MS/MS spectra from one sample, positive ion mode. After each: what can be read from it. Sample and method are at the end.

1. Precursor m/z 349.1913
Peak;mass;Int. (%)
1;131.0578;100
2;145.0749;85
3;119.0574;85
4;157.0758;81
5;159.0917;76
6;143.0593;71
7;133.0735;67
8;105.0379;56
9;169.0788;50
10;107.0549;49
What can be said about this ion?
Unknown. Retention time: 239 s.

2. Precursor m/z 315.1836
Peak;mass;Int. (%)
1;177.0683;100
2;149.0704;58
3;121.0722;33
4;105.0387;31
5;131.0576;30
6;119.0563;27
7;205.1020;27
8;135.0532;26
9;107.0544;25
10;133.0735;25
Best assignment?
Not annotated. Retention time: 246 s.

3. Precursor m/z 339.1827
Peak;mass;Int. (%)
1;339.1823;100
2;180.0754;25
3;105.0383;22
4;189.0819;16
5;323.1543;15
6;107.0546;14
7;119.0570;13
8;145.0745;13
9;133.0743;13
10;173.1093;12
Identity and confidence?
Unassigned. Retention time: 245 s.

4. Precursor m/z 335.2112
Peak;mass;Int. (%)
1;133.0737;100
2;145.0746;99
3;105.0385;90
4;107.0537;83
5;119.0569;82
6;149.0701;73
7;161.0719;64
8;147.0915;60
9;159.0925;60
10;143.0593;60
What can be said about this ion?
No annotation. Retention time: 211 s.

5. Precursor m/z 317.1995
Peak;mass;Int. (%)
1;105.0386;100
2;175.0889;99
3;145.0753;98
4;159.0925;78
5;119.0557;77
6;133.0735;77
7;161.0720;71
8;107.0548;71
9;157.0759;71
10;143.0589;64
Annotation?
Not annotated. Retention time: 231 s.

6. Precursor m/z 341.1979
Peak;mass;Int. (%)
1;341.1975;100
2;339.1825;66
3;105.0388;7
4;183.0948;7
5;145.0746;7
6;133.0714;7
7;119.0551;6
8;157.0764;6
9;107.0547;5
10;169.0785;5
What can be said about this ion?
Tentative composition C18H29O6+. Possibly formed in the source. Retention time: 244 s.

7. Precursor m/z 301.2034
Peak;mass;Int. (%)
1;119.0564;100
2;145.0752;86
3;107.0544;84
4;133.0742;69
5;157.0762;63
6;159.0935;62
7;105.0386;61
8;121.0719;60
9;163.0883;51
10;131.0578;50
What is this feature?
Not annotated. Retention time: 229 s.

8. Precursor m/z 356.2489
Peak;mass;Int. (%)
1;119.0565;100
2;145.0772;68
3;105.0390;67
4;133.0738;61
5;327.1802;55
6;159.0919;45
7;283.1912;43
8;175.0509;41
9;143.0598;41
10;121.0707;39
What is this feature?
Fragments with one fitting formula: 143.0598 C9H7N2+. Retention time: 241 s.

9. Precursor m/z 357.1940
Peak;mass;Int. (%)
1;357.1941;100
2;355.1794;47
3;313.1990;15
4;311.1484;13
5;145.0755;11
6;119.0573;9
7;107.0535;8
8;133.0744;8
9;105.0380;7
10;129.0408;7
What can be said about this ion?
Fragments with one fitting formula: 145.0755 C9H9N2+. Retention time: 226 s.

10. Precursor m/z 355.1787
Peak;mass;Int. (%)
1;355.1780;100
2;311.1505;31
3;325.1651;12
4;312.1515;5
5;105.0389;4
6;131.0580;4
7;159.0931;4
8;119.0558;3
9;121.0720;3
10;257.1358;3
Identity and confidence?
Unknown. Retention time: 222 s.

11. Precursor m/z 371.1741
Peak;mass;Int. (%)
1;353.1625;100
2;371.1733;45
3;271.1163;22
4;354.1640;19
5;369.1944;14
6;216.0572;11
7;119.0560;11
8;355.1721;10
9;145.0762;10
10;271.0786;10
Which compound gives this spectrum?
Losses from the precursor: H2O to 353.1625. Fragments with one fitting formula: 145.0762 C9H9N2+. Retention time: 238 s.

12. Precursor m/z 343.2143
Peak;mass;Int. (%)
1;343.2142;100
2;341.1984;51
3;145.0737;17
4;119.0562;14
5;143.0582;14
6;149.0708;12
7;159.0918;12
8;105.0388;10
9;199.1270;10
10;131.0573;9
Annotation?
Not annotated. Retention time: 249 s.

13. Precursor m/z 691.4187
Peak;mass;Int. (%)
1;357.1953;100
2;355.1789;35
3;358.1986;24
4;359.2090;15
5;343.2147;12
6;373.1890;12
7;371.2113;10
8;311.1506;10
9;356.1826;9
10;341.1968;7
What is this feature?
Formula candidates: C37H59N2O10+ (96% of fragment height). Retention time: 225 s.

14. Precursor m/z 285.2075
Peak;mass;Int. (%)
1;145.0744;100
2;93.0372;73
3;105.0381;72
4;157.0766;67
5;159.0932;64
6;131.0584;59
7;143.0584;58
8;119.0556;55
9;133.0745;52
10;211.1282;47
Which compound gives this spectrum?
Not annotated. Retention time: 217 s.

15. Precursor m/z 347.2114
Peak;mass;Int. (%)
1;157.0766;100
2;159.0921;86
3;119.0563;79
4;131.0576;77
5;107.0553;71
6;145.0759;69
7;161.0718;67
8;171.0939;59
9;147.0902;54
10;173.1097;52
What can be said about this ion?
Fragments with one fitting formula: 145.0759 C9H9N2+. Retention time: 235 s.

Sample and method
Species: Sarcophyton glaucum
MS platform: maXis
Study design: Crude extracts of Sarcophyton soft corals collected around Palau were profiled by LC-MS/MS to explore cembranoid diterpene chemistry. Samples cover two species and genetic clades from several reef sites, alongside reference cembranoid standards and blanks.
This injection: material: soft coral crude extract; method: C18 reverse phase, ESI positive, maXis; setting: Short Drop-Off, outer slope; latitude and longitude as deposited: 7.26 N, 134.52 E; strain: S. glaucum clade D; extract: dichloromethane-methanol (1:1)
Study: Sarcophyton coral samples from Palau
MassIVE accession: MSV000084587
